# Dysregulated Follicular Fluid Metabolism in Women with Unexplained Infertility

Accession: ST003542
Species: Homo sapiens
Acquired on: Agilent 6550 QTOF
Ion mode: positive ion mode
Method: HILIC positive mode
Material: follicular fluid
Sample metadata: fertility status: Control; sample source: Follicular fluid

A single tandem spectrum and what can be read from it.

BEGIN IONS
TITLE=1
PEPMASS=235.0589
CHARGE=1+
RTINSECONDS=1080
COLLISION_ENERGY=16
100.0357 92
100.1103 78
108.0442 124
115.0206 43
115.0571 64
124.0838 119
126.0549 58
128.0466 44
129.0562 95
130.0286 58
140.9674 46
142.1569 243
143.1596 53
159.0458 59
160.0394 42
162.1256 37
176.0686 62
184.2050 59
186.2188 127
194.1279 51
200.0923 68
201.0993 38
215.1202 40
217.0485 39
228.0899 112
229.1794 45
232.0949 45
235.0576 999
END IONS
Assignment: Losses from the precursor: H2O to 217.0485. No formula scored well. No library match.
